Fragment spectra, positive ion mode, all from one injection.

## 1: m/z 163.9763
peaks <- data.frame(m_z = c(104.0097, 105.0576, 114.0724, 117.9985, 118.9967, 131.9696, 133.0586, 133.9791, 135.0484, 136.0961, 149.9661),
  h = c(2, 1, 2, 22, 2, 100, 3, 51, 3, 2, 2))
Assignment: Likely inorganic or metal-containing ion. A better scan would help confirm this. tR 1166 s.

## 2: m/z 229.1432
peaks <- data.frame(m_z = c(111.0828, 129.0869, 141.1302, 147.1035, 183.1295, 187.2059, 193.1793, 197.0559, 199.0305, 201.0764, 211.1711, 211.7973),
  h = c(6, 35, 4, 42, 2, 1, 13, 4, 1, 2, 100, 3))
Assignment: Best ion formula, uncertain: C12H21O4+. A better scan would help confirm this. Some main peaks are unassigned, so the spectrum may be mixed. tR 1166 s.

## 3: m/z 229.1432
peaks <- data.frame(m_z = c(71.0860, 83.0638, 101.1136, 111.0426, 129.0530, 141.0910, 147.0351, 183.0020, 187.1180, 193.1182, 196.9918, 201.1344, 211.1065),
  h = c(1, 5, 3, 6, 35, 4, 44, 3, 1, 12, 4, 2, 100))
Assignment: Best ion formula, uncertain: C12H21O4+. A better scan would help confirm this. Some main peaks are unassigned, so the spectrum may be mixed. tR 1168 s.

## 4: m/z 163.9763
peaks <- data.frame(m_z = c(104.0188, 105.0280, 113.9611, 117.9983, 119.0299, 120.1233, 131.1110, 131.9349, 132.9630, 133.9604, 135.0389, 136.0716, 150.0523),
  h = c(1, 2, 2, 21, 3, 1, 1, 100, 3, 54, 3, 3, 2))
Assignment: Likely inorganic or metal-containing ion. A better scan would help confirm this. tR 1168 s.

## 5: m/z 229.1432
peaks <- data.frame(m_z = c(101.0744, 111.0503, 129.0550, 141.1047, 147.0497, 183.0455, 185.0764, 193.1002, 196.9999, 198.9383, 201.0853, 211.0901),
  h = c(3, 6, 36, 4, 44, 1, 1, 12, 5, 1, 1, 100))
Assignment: Best ion formula, uncertain: C12H21O4+. A better scan would help confirm this. Some main peaks are unassigned, so the spectrum may be mixed. tR 1169 s.

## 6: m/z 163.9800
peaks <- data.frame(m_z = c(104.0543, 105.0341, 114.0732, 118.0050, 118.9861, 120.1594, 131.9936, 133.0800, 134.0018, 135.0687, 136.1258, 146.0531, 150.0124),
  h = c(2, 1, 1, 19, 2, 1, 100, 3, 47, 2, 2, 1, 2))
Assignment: Probably not a sample metabolite as such: chromium adduct ion, CrC5H6NO2+. A better scan would help confirm this. tR 1169 s.

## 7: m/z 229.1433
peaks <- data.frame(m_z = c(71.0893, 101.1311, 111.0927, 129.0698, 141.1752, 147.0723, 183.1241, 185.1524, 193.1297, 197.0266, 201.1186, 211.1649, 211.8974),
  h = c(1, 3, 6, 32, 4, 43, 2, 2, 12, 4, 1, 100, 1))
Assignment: Best ion formula, uncertain: C12H21O4+. A better scan would help confirm this. Some main peaks are unassigned, so the spectrum may be mixed. tR 1170 s.

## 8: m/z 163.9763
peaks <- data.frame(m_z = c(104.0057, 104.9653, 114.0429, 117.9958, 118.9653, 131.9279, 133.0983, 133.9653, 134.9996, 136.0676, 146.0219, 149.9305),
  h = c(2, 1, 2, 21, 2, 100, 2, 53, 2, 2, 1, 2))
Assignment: Likely inorganic or metal-containing ion. A better scan would help confirm this. tR 1170 s.

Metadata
Organism or sample type: Homo sapiens
Mass spectrometer: LTQ Orbitrap Velos (Thermo Scientific)
Material: maternal plasma
Dataset: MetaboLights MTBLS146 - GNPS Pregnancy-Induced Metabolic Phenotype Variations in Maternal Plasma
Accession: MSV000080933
